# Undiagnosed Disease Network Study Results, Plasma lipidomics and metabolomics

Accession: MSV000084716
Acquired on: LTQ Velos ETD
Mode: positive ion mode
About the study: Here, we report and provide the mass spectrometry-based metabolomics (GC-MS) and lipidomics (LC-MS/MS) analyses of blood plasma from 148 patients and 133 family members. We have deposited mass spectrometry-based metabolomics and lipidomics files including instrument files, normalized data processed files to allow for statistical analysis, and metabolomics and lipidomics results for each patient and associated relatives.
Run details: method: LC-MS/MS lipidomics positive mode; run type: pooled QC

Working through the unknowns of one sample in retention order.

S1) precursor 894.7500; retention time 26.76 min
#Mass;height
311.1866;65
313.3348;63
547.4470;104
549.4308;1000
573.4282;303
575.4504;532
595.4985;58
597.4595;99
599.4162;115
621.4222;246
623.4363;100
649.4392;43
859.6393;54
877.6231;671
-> Ion formula C57H100NO6+; adduct and structure open. This scan alone may not settle the call.

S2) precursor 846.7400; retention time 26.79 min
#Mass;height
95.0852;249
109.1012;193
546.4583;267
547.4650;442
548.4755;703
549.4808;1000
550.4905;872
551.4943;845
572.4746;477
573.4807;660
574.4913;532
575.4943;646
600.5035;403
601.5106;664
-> Best ion formula, uncertain: C53H98NO6+. The selected precursor is its M+2 isotope peak.

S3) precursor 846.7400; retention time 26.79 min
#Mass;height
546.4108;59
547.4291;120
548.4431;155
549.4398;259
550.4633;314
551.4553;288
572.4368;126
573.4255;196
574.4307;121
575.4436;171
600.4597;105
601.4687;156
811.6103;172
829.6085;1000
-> Best ion formula, uncertain: C53H98NO6+. The selected precursor is its M+2 isotope peak.

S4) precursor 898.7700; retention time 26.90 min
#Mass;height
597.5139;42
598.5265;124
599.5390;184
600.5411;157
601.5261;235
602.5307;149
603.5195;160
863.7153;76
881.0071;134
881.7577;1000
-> Best ion formula, uncertain: C57H102NO6+. The selected precursor is its M+2 isotope peak.

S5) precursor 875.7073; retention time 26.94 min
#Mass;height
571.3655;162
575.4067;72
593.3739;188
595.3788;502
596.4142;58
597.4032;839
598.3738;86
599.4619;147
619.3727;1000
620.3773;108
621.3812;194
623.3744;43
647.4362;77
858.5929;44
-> Ion formula C55H96NaO6+; adduct and structure open. This scan alone may not settle the call. Some main peaks are unassigned, so the spectrum may be mixed.

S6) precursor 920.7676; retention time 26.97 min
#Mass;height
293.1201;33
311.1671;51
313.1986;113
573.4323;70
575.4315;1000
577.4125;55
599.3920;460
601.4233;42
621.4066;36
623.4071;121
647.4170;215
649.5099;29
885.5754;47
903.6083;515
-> Ion C59H102NO6+, likely [M+NH4]+ of C59H98O6; structure open. Some main peaks are unassigned, so the spectrum may be mixed.

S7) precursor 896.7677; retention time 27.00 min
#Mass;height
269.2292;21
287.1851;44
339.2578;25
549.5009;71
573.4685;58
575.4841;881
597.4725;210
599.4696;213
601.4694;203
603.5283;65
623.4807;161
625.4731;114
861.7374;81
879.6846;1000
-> Best ion formula, uncertain: C57H102NO6+. Some main peaks are unassigned, so the spectrum may be mixed.

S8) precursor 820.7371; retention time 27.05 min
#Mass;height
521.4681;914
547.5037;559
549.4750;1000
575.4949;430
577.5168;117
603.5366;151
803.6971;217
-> Best ion formula, uncertain: C51H98NO6+.

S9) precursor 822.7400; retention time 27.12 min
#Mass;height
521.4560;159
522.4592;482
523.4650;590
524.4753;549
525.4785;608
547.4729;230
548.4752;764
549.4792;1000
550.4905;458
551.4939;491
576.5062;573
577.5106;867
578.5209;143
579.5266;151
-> Best ion formula, uncertain: C51H98NO6+. The selected precursor is its M+2 isotope peak.

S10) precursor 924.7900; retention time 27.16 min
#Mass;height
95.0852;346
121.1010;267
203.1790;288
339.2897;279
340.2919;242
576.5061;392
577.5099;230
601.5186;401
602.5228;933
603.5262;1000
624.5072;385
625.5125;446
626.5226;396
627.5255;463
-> Ion formula C59H104NO6+; adduct and structure open. The selected precursor is its M+2 isotope peak.

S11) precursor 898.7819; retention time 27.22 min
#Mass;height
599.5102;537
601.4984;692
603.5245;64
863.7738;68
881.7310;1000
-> Ion formula C57H104NO6+; adduct and structure open. This scan alone may not settle the call. Some main peaks are unassigned, so the spectrum may be mixed.

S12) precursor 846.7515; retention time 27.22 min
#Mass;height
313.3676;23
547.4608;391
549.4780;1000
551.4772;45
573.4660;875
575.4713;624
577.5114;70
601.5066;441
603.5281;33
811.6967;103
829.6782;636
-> Best ion formula, uncertain: C53H100NO6+. This scan alone may not settle the call.

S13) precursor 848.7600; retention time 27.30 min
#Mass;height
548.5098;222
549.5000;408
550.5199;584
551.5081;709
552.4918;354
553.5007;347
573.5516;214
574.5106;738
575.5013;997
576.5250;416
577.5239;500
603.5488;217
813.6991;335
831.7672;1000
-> Ion formula C53H100NO6+; adduct and structure open. The selected precursor is its M+2 isotope peak.

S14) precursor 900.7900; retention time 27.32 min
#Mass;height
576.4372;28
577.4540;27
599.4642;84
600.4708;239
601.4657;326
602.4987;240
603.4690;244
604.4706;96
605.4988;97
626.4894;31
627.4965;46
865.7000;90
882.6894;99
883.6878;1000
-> Best ion formula, uncertain: C57H104NO6+. The selected precursor is its M+2 isotope peak.

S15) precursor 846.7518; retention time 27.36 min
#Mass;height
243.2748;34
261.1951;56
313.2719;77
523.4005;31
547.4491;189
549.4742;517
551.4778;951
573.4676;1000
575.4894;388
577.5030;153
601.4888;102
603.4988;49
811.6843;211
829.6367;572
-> Best ion formula, uncertain: C53H100NO6+. Some main peaks are unassigned, so the spectrum may be mixed.

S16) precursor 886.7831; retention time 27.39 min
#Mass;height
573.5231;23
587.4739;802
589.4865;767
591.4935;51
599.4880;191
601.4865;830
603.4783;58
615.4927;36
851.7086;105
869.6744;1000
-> Best ion formula, uncertain: C56H104NO6+. Some main peaks are unassigned, so the spectrum may be mixed.

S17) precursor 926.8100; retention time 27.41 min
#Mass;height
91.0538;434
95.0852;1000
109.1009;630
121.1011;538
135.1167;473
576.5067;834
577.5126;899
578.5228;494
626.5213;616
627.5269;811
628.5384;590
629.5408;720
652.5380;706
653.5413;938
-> Best ion formula, uncertain: C59H106NO6+.

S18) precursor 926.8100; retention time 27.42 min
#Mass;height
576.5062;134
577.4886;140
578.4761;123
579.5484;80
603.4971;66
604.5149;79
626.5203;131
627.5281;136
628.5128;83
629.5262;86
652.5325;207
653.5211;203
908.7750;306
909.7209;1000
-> Best ion formula, uncertain: C59H108NO6+. This scan alone may not settle the call. Some main peaks are unassigned, so the spectrum may be mixed.

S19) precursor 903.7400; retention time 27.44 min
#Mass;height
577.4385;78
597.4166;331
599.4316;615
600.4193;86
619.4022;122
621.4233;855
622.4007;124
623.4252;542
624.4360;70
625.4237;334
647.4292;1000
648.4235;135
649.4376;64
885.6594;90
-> Ion formula C57H100NaO6+; adduct and structure open. This scan alone may not settle the call.

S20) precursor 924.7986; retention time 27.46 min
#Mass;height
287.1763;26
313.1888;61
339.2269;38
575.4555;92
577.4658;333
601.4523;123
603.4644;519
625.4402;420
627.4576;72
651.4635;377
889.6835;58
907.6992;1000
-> Best ion formula, uncertain: C59H106NO6+. This scan alone may not settle the call. Some main peaks are unassigned, so the spectrum may be mixed.

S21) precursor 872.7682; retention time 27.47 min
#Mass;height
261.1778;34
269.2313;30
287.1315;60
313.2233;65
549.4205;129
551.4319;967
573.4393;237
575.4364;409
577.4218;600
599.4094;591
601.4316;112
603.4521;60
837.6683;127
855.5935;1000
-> Best ion formula, uncertain: C55H102NO6+. Some main peaks are unassigned, so the spectrum may be mixed.

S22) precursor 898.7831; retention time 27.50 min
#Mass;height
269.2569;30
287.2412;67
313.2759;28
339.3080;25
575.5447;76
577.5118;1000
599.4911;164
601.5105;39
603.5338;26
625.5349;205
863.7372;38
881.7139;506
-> Ion formula C57H104NO6+; adduct and structure open.

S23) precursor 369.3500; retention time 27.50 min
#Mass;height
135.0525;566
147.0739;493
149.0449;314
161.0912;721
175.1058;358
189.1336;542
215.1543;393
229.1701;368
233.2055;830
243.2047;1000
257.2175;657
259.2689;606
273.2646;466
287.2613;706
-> Ion formula C27H45+; adduct and structure open. This scan alone may not settle the call. Some main peaks are unassigned, so the spectrum may be mixed.

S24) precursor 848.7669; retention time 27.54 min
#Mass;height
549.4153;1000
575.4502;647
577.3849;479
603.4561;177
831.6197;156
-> Best ion formula, uncertain: C53H102NO6+. This scan alone may not settle the call. Some main peaks are unassigned, so the spectrum may be mixed.

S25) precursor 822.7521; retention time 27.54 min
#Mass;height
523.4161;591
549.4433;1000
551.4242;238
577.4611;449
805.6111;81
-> Best ion formula, uncertain: C51H100NO6+. Some main peaks are unassigned, so the spectrum may be mixed.

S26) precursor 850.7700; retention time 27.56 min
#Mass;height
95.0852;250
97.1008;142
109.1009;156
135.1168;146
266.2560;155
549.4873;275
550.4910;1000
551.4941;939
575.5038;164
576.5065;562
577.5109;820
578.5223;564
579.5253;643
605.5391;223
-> Best ion formula, uncertain: C53H102NO6+. The selected precursor is its M+2 isotope peak.

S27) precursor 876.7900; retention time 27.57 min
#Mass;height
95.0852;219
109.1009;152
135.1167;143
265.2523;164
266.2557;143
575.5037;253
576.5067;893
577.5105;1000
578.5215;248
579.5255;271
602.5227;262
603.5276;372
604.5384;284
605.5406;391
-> Best ion formula, uncertain: C55H104NO6+. The selected precursor is its M+2 isotope peak.

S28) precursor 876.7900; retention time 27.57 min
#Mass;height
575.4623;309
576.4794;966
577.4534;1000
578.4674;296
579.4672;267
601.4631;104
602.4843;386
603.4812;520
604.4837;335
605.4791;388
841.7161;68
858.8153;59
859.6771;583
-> Best ion formula, uncertain: C55H104NO6+. The selected precursor is its M+2 isotope peak.

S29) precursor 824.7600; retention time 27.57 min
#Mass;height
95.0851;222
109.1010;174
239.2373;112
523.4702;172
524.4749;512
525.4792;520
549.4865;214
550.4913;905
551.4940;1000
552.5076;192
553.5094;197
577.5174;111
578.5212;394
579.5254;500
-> Best ion formula, uncertain: C51H100NO6+. The selected precursor is its M+2 isotope peak.
